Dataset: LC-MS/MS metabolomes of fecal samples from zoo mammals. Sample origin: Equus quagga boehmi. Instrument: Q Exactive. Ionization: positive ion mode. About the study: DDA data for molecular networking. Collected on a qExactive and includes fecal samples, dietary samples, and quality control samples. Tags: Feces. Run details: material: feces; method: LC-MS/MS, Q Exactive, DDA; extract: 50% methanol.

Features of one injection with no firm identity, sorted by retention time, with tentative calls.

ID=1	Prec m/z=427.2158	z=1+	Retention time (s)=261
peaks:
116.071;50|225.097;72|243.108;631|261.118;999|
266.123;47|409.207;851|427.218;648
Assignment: Losses from the precursor: H2O to 409.207. By mass alone: 116.071 C5H10NO2+.

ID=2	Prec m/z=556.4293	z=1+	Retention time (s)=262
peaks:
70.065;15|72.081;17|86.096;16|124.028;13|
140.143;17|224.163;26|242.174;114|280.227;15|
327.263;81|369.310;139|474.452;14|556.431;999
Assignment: By mass alone: 140.143 C9H18N+, 86.096 C5H12N+, 72.081 C4H10N+, 70.065 C4H8N+.

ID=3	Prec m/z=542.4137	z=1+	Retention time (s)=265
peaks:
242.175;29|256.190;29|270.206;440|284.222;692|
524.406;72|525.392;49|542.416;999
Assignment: Tentative composition C29H56N3O6+.
Peak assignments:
- m/z 242.175 C13H24NO3+
- m/z 256.190 C14H26NO3+
- m/z 270.206 C15H28NO3+
- m/z 284.222 C16H30NO3+
- m/z 524.406 C29H54N3O5+
- m/z 542.416 C29H56N3O6+ precursor

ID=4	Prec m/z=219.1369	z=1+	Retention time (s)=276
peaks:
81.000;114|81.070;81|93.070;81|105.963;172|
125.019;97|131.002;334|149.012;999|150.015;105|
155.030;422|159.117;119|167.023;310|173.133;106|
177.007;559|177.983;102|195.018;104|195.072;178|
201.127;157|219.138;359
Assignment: Tentative composition C14H19O2+. Some main peaks are unassigned, so the spectrum may be mixed.

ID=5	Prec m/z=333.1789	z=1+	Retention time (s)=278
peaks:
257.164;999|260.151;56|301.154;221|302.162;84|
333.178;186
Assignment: Tentative composition C18H25N2O4+.
Peak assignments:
- m/z 257.164 C16H21N2O+
- m/z 301.154 C17H21N2O3+
- m/z 333.178 C18H25N2O4+ precursor

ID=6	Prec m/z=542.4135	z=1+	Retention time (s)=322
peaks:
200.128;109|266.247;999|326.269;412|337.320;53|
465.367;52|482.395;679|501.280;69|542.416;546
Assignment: Ranked ion formulas (unconfirmed): C29H56N3O6+ (score 0.52, explains 82%). Top candidate: [M+H]+ of C29H55N3O6. Under C29H56N3O6+: assigned ions: 482.395 C27H52N3O4+, 465.367 C27H49N2O4+, 337.320 C21H41N2O+, 326.269 C19H36NO3+, 266.247 C17H32NO+, 200.128 C10H18NO3+. Losses from the precursor: C2H4O2 to 482.395.

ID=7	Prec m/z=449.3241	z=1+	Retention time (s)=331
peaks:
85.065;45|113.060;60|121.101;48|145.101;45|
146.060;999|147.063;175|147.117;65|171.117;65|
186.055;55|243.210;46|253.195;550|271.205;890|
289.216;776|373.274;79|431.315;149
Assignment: Likely formula C27H44O5 ([M+H]+, ion C27H45O5+). Class: Steroids and steroid derivatives.
Peak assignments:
- m/z 85.065 C5H9O+
- m/z 113.060 C6H9O2+
- m/z 121.101 C9H13+
- m/z 145.101 C11H13+
- m/z 147.117 C11H15+
- m/z 171.117 C13H15+
- m/z 243.210 C18H27+
- m/z 271.205 C19H27O+
- m/z 289.216 C19H29O2+
- m/z 373.274 C24H37O3+
- m/z 431.315 C27H43O4+

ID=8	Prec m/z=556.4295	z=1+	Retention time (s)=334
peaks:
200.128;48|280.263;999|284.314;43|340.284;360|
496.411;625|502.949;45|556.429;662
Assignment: Ranked ion formulas (unconfirmed): C30H58N3O6+ (score 0.26, explains 69%). Losses from the precursor: C2H4O2 to 496.411.

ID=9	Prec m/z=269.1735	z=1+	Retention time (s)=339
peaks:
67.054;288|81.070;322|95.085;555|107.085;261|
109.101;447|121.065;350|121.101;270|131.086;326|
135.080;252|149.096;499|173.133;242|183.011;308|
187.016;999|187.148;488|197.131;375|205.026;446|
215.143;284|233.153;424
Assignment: Composition C15H25O4+; not identified further.
Peak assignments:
- m/z 67.054 C5H7+
- m/z 81.070 C6H9+
- m/z 95.085 C7H11+
- m/z 107.085 C8H11+
- m/z 109.101 C8H13+
- m/z 121.065 C8H9O+
- m/z 121.101 C9H13+
- m/z 131.086 C10H11+
- m/z 135.080 C9H11O+
- m/z 149.096 C10H13O+
- m/z 173.133 C13H17+
- m/z 187.148 C14H19+
- m/z 215.143 C15H19O+
- m/z 233.153 C15H21O2+

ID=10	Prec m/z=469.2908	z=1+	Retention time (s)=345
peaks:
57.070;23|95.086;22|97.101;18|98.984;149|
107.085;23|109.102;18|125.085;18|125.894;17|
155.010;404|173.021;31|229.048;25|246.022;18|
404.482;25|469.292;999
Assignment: Likely formula C22H45O8P ([M+H]+, ion C22H46O8P+). Class: Glycerophospholipids.
Peak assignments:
- m/z 57.070 C4H9+
- m/z 95.086 C7H11+
- m/z 97.101 C7H13+
- m/z 98.984 H4O4P+
- m/z 107.085 C8H11+
- m/z 109.102 C8H13+
- m/z 155.010 C3H8O5P+
- m/z 173.021 C3H10O6P+
- m/z 229.048 C6H14O7P+
- m/z 469.292 C22H46O8P+ precursor

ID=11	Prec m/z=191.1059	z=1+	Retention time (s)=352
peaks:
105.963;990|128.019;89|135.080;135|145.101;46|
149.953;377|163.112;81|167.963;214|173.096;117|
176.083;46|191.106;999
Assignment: Tentative composition C12H15O2+. Some main peaks are unassigned, so the spectrum may be mixed.

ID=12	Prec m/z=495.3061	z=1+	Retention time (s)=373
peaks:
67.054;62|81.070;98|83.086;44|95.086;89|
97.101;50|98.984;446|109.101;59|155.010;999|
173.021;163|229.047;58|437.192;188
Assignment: Likely formula C24H47O8P ([M+H]+, ion C24H48O8P+). Class: Glycerophospholipids.
Peak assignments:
- m/z 67.054 C5H7+
- m/z 81.070 C6H9+
- m/z 83.086 C6H11+
- m/z 95.086 C7H11+
- m/z 97.101 C7H13+
- m/z 98.984 H4O4P+
- m/z 109.101 C8H13+
- m/z 155.010 C3H8O5P+
- m/z 173.021 C3H10O6P+
- m/z 229.047 C6H14O7P+

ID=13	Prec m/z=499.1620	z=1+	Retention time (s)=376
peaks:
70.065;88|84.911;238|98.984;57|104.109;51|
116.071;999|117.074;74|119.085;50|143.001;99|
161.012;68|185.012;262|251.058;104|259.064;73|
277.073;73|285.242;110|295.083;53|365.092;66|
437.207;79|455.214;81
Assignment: By mass alone: 116.071 C5H10NO2+, 70.065 C4H8N+.

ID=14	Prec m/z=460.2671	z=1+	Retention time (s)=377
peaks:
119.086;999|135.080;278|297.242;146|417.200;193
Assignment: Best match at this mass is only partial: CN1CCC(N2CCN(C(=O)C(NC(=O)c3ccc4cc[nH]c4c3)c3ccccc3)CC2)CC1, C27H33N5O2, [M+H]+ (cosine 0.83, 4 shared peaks). Ranked ion formulas (unconfirmed): C26H38NO6+ (score 0.46, explains 64%). By mass alone: 135.080 C9H11O+, 119.086 C9H11+.

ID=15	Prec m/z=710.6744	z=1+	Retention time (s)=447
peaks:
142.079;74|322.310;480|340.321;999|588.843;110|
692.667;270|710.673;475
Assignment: Tentative composition C43H88N3O4+. Class: Fatty Acyls.
Peak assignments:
- m/z 322.310 C21H40NO+
- m/z 340.321 C21H42NO2+
- m/z 692.667 C43H86N3O3+
- m/z 710.673 C43H88N3O4+ precursor

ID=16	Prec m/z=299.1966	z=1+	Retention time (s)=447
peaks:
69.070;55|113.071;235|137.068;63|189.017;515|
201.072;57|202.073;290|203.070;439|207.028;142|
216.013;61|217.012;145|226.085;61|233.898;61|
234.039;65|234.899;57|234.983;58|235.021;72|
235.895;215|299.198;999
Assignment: Composition C18H28NaO2+; not identified further. This ion alone may not settle the call. Some main peaks are unassigned, so the spectrum may be mixed.

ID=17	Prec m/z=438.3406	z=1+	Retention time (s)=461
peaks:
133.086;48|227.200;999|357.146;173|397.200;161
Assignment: Likely CCCCCCCCCCCC(=O)OCCOCCOCCOCCOCCO or a close isomer (C22H44O7, [M+NH4]+). Class: Fatty Acyls.
Peak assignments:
- m/z 133.086 C6H13O3+
- m/z 227.200 C14H27O2+
Ranked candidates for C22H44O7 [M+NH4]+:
- 0.77 CCCCCCCCCCCC(=O)OCCOCCOCCOCCOCCO
- 0.23 something else

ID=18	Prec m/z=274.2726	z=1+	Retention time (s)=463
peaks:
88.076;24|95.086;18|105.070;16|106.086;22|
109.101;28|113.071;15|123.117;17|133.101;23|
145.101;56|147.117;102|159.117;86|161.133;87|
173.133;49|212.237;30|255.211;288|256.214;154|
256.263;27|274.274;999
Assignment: By mass alone: 106.086 C4H12NO2+, 88.076 C4H10NO+.

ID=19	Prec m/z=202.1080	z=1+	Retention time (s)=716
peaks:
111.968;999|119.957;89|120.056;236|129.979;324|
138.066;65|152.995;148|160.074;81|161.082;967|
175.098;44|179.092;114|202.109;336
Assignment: Composition C10H12N5+; not identified further.

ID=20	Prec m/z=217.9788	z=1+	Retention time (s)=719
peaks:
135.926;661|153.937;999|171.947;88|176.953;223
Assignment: Reads as inorganic or metal-containing ion.
